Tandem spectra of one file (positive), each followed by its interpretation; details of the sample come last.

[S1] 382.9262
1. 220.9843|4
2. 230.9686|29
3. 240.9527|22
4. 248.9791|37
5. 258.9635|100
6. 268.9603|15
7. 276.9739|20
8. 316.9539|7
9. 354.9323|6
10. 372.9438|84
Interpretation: Reads as inorganic or metal-containing ion. RT = 59 s

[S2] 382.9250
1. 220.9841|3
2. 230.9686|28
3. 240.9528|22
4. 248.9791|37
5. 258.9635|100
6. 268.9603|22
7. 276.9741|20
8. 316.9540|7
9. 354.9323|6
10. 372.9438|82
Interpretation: Reads as inorganic or metal-containing ion. RT = 59 s

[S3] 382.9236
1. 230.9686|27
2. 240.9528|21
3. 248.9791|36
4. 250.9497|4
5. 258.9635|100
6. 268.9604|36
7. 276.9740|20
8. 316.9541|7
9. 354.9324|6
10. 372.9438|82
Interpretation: Reads as inorganic or metal-containing ion. RT = 61 s

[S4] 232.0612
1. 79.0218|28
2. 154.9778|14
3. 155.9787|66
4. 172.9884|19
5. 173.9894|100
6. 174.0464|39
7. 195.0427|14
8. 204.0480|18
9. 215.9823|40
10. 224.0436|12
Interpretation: The ion is C7H15NNaO4S+. This scan alone may not settle the call. Much of the strong signal is not assigned to this ion. RT = 77 s

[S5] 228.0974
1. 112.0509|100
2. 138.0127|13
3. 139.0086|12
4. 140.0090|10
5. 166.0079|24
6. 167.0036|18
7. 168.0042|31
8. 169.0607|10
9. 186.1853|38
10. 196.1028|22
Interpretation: The ion is C9H14N3O4+. This scan alone may not settle the call. RT = 80 s

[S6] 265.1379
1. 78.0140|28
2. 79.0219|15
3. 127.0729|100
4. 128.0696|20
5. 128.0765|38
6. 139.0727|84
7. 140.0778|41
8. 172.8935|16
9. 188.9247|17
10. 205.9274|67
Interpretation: [M+H]+ of C7H12N12; best candidate, uncertain: Nc1nc(N)nc(NCNc2nc(N)nc(N)n2)n1. Much of the strong signal is not assigned to this ion. RT = 102 s

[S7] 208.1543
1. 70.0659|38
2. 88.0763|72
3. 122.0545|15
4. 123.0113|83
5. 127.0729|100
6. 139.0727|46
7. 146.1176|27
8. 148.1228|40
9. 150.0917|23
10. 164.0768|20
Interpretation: Ion C9H22NO4+, likely [M+H]+ of C9H21NO4; structure open. Much of the strong signal is not assigned to this ion. RT = 105 s

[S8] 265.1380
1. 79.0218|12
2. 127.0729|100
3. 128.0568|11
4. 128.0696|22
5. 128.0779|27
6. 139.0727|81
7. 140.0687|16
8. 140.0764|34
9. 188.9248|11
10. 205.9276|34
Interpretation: [M+H]+ of C7H12N12; best candidate, uncertain: Nc1nc(N)nc(NCNc2nc(N)nc(N)n2)n1. RT = 118 s.
Possible structures for C7H12N12 [M+H]+ (probability): Nc1nc(N)nc(NCNc2nc(N)nc(N)n2)n1, p=63%; something else, p=37%

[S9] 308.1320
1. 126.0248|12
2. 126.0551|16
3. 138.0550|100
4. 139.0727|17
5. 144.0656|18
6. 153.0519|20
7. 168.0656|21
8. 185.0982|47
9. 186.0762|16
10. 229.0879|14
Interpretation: Small ions: 168.0656 C8H10NO3+, 144.0656 C6H10NO3+, 138.0550 C7H8NO2+, 126.0551 C6H8NO2+. RT = 127 s

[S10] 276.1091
1. 84.0449|8 <C4H6NO+>
2. 96.0449|12 <C5H6NO+>
3. 126.0551|19 <C6H8NO2+>
4. 138.0550|100 <C7H8NO2+>
5. 141.0118|12
6. 144.0655|22 <C6H10NO3+>
7. 146.0812|17 <C6H12NO3+>
8. 168.0657|15 <C8H10NO3+>
9. 186.0761|12 <C8H12NO4+ (loss of C3H6O3)>
10. 200.0852|43
Interpretation: [M+H-H2O]+ of C11H19NO8; best candidate, uncertain: N-Acetylmuramic Acid, CC(=O)NC1C(O)OC(CO)C(O)C1OC(C)C(=O)O. Class: Organooxygen compounds. RT = 129 s.
Possible structures (probability): N-Acetylmuramic Acid, CC(=O)NC1C(O)OC(CO)C(O)C1OC(C)C(=O)O as [M+H-H2O]+, p=66%; CC(O)=NC1C2OCC(O2)C(O)C1OC(C)C(=O)O as [M+H]+, p=15%; C=CC(=O)N(C(C)=O)C1C(O)OC(CO)C(O)C1O as [M+H]+, p=5%; something else, p=14%

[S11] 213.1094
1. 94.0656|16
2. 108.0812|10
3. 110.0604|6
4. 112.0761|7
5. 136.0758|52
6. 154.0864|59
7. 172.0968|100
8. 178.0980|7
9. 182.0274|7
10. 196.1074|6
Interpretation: Best ion formula, uncertain: C7H13N6O2+. This scan alone may not settle the call. RT = 138 s

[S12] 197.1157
1. 70.0659|13 <C4H8N+>
2. 72.0815|8 <C4H10N+>
3. 84.0813|9
4. 118.8808|6
5. 127.0728|58
6. 139.0728|42
7. 168.0784|7
8. 169.1338|7
9. 179.1048|6 <C7H11N6+ (loss of H2O)>
10. 197.1148|100 <C7H13N6O+ precursor>
Interpretation: Ion C7H13N6O+, likely [M+H]+ of C7H12N6O; structure open. RT = 159 s

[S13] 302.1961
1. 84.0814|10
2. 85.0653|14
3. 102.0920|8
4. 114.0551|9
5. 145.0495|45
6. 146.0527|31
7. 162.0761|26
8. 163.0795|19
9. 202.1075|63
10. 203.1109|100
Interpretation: Best ion formula, uncertain: C15H28NO5+. Much of the strong signal is not assigned to this ion. RT = 219 s

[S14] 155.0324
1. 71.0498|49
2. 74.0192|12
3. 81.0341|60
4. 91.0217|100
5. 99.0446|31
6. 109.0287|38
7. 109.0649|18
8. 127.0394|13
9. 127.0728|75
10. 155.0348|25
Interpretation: The ion is C7H7O4+. RT = 325 s

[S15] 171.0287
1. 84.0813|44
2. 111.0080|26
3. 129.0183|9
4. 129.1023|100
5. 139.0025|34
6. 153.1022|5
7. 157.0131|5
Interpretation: Neutral losses: CH4O to 139.0025, C2H4O2 to 111.0080. Small ions: 129.0183 C5H5O4+, 111.0080 C5H3O3+. RT = 436 s

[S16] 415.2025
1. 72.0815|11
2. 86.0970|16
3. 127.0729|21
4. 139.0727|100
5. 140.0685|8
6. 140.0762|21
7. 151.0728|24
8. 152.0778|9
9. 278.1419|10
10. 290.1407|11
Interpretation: Small ions: 86.0970 C5H12N+. RT = 448 s

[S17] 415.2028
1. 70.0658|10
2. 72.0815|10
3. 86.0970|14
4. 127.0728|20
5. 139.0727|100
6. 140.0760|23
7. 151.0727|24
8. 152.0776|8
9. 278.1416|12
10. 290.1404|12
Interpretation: Small ions: 86.0970 C5H12N+, 72.0815 C4H10N+, 70.0658 C4H8N+. RT = 448 s

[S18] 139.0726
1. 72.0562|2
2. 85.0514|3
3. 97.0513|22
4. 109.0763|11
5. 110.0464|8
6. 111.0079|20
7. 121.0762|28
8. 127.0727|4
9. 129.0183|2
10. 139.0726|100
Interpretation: Best ion formula, uncertain: C4H7N6+. RT = 450 s

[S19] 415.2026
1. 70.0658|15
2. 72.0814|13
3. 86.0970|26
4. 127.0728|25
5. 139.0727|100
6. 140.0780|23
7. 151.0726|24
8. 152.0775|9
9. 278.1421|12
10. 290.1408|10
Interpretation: Small ions: 86.0970 C5H12N+, 72.0814 C4H10N+, 70.0658 C4H8N+. RT = 453 s

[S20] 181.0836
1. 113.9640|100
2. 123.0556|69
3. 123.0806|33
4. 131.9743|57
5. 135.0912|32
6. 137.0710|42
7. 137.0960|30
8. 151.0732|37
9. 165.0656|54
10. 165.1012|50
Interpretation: Neutral losses: CH2O to 151.0732. Small ions: 137.0710 C7H9N2O+, 123.0556 C6H7N2O+. RT = 454 s

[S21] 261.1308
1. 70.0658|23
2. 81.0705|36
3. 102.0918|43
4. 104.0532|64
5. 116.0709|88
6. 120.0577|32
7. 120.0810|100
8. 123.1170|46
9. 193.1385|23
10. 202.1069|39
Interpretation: Small ions: 123.1170 C9H15+, 120.0810 C8H10N+, 116.0709 C5H10NO2+, 102.0918 C5H12NO+, 81.0705 C6H9+. RT = 459 s

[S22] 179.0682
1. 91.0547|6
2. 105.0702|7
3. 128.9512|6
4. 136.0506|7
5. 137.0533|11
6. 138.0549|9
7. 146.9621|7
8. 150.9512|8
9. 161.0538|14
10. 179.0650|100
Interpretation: Small ions: 138.0549 C7H8NO2+, 136.0506 C6H6N3O+. RT = 460 s

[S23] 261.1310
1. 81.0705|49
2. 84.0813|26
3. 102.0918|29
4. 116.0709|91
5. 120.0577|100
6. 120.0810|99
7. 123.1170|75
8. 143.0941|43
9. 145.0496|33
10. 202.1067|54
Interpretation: Small ions: 123.1170 C9H15+, 120.0810 C8H10N+, 116.0709 C5H10NO2+, 102.0918 C5H12NO+, 84.0813 C5H10N+, 81.0705 C6H9+. RT = 462 s

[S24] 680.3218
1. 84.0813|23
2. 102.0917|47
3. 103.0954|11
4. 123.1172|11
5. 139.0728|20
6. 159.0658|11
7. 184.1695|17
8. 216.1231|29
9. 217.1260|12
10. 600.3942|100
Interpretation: Small ions: 159.0658 C7H11O4+, 123.1172 C9H15+, 102.0917 C5H12NO+, 84.0813 C5H10N+. RT = 465 s

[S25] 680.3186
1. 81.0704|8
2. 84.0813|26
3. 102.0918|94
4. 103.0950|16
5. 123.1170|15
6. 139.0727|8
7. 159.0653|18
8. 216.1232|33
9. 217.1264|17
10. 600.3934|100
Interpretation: Small ions: 123.1170 C9H15+, 102.0918 C5H12NO+, 84.0813 C5H10N+, 81.0704 C6H9+. RT = 465 s

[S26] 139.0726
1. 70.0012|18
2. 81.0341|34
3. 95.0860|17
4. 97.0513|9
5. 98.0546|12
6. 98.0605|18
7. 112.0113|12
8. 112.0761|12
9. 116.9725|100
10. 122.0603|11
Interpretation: Best ion formula, uncertain: C4H7N6+. The call may need more than this one scan. Much of the strong signal is not assigned to this ion. RT = 465 s

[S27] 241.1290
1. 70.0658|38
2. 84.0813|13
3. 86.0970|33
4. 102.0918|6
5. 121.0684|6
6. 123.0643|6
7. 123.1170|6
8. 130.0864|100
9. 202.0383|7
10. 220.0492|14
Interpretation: Ranked ion formulas (unconfirmed): C10H17N4O3+ 0.30. Small ions: 130.0864 C6H12NO2+, 102.0918 C5H12NO+, 86.0970 C5H12N+, 84.0813 C5H10N+, 70.0658 C4H8N+. RT = 470 s

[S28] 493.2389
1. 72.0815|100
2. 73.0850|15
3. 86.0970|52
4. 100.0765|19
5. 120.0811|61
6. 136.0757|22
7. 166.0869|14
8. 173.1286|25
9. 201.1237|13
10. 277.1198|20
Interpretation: Small ions: 173.1286 C8H17N2O2+, 166.0869 C9H12NO2+, 136.0757 C8H10NO+, 120.0811 C8H10N+, 86.0970 C5H12N+, 72.0815 C4H10N+. RT = 480 s

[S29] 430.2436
1. 81.0705|31 <C6H9+>
2. 84.0814|26 <C5H10N+>
3. 86.0969|23 <C5H12N+>
4. 89.0603|100 <C4H9O2+>
5. 123.1172|29 <C9H15+>
6. 133.0859|61 <C6H13O3+>
7. 177.1128|18 <C8H17O4+>
8. 202.1074|29 <C9H16NO4+>
9. 216.1235|22 <C10H18NO4+>
10. 415.2537|18
Interpretation: Best ion formula, uncertain: C21H36NO8+. This scan alone may not settle the call. RT = 499 s

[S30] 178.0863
1. 91.0547|10 <C7H7+ (loss of C3H5NO2)>
2. 115.0544|5 <C9H7+ (loss of CH5NO2)>
3. 118.0653|9 <C8H8N+ (loss of C2H4O2)>
4. 119.0493|9 <C8H7O+ (loss of C2H5NO)>
5. 132.0444|25 <C8H6NO+ (loss of C2H6O)>
6. 132.0807|44 <C9H10N+ (loss of CH2O2)>
7. 136.0756|42 <C8H10NO+ (loss of C2H2O)>
8. 142.0650|10 <C10H8N+ (loss of 2 H2O)>
9. 160.0755|100 <C10H10NO+ (loss of H2O)>
10. 178.0860|15 <C10H12NO2+ precursor>
Interpretation: Ion C10H12NO2+, likely [M+H]+ of C10H11NO2; structure open. RT = 502 s.
Possible structures for C10H11NO2 [M+H]+ (probability): 3-(2-hydroxyethyl)-1,3-dihydroindol-2-one, O=C1Nc2ccccc2C1CCO, p=9%; 3-hydroxy-1,3,4,5-tetrahydro-1-benzazepin-2-one, O=C1Nc2ccccc2CCC1O, p=8%; 3a-Hydroxyfuroindoline, OC12CCOC1Nc1ccccc12, p=4%; CC1c2ccccc2NC(=O)C1O (in silico), p=3%; something else, p=76%

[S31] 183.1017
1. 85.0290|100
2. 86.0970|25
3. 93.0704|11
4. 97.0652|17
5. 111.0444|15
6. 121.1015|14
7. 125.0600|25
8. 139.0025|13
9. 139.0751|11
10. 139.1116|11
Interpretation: Neutral losses: CO2 to 139.1116. Small ions: 139.1116 C9H15O+, 125.0600 C7H9O2+, 121.1015 C9H13+, 111.0444 C6H7O2+, 97.0652 C6H9O+, 93.0704 C7H9+, 85.0290 C4H5O2+. RT = 509 s

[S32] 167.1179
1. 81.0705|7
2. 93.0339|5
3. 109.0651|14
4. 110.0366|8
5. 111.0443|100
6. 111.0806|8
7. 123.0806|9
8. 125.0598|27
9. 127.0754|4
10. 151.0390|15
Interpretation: Best ion formula, uncertain: C9H15N2O+. This scan alone may not settle the call. Much of the strong signal is not assigned to this ion. RT = 511 s

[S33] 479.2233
1. 72.0815|29 <C4H10N+>
2. 83.0497|8 <C5H7O+>
3. 100.0761|100 <C5H10NO+>
4. 101.0794|30
5. 111.0444|40 <C6H7O2+>
6. 112.0477|15
7. 128.0708|16 <C6H10NO2+>
8. 153.0546|8 <C8H9O3+>
9. 317.1422|9
10. 444.2057|8
Interpretation: Best ion formula, uncertain: C20H35N2O11+. This ion alone may not settle the call. RT = 526 s

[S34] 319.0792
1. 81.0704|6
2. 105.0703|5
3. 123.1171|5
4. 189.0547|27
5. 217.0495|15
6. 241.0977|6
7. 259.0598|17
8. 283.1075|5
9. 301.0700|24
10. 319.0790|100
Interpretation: Neutral losses: H2O to 301.0700, C2H4O2 to 259.0598. Small ions: 105.0703 C8H9+, 81.0704 C6H9+. RT = 528 s

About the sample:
Study organism: Streptomyces
Mass spectrometer: Q Exactive
Sample: extract: methanol
Title: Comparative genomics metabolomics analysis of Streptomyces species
